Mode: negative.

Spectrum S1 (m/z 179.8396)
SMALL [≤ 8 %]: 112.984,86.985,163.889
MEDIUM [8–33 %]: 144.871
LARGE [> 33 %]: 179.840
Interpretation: Likely inorganic or metal-containing ion. Retention 30.8 min. Energy setting: 21.5.

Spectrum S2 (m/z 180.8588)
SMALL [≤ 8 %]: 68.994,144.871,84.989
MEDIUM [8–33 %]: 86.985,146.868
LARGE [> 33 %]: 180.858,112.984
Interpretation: Likely inorganic or metal-containing ion. The spectrum may be mixed. Retention 30.9 min. Energy setting: 21.5.

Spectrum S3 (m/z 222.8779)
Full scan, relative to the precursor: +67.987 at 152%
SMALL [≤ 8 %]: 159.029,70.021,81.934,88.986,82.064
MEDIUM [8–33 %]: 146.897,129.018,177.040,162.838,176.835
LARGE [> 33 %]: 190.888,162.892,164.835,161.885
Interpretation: Likely inorganic or metal-containing ion. Retention 30.8 min. Energy setting: 21.5.

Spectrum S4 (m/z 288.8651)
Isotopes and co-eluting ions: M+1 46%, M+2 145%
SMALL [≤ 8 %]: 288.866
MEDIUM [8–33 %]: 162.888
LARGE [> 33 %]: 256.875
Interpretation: Likely inorganic or metal-containing ion. A better scan would help confirm this. Retention 30.8 min. Energy setting: 21.5.

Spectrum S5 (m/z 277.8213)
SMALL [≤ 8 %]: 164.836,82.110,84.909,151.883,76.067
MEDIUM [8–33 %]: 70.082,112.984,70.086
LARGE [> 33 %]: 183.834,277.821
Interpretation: Likely inorganic or metal-containing ion. Retention 30.8 min. Energy setting: 21.5.

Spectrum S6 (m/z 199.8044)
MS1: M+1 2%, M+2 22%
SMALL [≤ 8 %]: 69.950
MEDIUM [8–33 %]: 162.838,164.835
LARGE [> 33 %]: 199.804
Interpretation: Likely inorganic or metal-containing ion. Retention 30.8 min. Energy setting: 21.5.

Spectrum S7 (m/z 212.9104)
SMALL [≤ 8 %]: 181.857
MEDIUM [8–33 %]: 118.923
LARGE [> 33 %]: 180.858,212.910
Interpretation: Likely inorganic or metal-containing ion. The spectrum may be mixed. Retention 30.8 min. Energy setting: 21.5.

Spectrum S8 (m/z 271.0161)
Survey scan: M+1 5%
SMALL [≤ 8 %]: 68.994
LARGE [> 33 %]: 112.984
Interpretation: Likely inorganic or metal-containing ion. A better scan would help confirm this. Retention 30.8 min. Energy setting: 21.5.

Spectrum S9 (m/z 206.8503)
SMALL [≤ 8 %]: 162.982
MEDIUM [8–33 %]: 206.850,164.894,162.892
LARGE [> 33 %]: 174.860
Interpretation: Likely inorganic or metal-containing ion. The spectrum may be mixed. Retention 30.8 min. Energy setting: 21.5.

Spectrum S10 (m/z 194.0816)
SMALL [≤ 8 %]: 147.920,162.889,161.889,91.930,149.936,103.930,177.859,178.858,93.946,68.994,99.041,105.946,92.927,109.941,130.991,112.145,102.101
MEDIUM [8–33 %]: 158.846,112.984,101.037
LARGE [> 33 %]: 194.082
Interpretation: Likely inorganic or metal-containing ion. A better scan would help confirm this. The spectrum may be mixed. Retention 30.8 min. Energy setting: 21.5.

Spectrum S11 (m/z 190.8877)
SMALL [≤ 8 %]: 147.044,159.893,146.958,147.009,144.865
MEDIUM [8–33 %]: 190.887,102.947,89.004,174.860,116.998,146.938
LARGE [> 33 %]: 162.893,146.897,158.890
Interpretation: Likely inorganic or metal-containing ion. The spectrum may be mixed. Retention 30.8 min. Energy setting: 21.5.

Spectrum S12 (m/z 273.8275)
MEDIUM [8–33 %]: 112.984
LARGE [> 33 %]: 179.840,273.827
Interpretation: Likely inorganic or metal-containing ion. A better scan would help confirm this. Retention 30.8 min. Energy setting: 21.5.

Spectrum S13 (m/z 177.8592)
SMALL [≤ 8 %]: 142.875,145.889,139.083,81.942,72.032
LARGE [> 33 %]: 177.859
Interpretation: Likely inorganic or metal-containing ion. Retention 30.8 min. Energy setting: 21.5.

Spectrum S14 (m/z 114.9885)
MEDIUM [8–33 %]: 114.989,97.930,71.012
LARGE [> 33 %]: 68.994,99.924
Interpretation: Likely inorganic or metal-containing ion. A better scan would help confirm this. The spectrum may be mixed. Retention 30.8 min. Energy setting: 21.5.

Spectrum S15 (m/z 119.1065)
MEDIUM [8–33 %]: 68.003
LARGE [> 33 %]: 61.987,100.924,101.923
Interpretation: Likely inorganic or metal-containing ion. A better scan would help confirm this. The spectrum may be mixed. Retention 30.8 min. Energy setting: 21.5.

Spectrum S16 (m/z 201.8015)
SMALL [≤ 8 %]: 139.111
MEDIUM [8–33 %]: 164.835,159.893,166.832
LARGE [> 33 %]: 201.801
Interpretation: Likely inorganic or metal-containing ion. Retention 30.8 min. Energy setting: 21.5.

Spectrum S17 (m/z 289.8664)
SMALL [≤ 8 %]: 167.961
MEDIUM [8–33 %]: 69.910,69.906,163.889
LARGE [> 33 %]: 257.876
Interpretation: Likely inorganic or metal-containing ion. A better scan would help confirm this. Retention 30.8 min. Energy setting: 21.5.

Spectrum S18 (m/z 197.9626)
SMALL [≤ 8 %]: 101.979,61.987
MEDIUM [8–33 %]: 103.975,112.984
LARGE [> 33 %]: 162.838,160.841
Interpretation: Likely inorganic or metal-containing ion. The spectrum may be mixed. Retention 30.8 min. Energy setting: 21.5.

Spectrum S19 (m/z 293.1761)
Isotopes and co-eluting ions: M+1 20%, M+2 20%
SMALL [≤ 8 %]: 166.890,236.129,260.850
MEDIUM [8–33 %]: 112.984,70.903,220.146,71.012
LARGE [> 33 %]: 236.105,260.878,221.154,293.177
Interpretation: Likely formula C17H26O4 ([M-H]-, ion C17H25O4-). A better scan would help confirm this. Retention 30.8 min. Energy setting: 21.5.
Assigned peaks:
m/z 293.177 C17H25O4- (precursor)
m/z 236.105 C13H16O4-•
m/z 221.154 C14H21O2- (loss of C3H4O2)

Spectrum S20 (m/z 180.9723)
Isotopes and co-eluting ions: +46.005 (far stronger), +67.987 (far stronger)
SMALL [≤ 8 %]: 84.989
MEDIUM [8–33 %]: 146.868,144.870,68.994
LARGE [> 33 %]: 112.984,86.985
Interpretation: Likely inorganic or metal-containing ion. Retention 30.8 min. Energy setting: 21.5.

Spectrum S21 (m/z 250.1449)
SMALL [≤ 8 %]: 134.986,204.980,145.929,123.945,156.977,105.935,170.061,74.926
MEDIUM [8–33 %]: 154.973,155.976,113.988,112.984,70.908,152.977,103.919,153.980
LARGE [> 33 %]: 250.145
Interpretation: Likely inorganic or metal-containing ion. The spectrum may be mixed. Retention 30.8 min. Energy setting: 21.5.

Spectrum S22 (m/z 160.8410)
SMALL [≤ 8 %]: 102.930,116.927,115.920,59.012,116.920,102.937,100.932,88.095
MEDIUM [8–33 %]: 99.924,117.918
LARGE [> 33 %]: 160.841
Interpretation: Likely inorganic or metal-containing ion. The spectrum may be mixed. Retention 30.8 min. Energy setting: 21.5.

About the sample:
Organism: Solanum lycopersicum
Instrument: Thermo Q Exactive Plus Orbitrap
Strain: Moneymaker
Treatment: hypoxia (48 h waterlogging)
Material: roots
Extract: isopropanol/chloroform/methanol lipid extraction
Method: C30 reversed phase, negative mode
This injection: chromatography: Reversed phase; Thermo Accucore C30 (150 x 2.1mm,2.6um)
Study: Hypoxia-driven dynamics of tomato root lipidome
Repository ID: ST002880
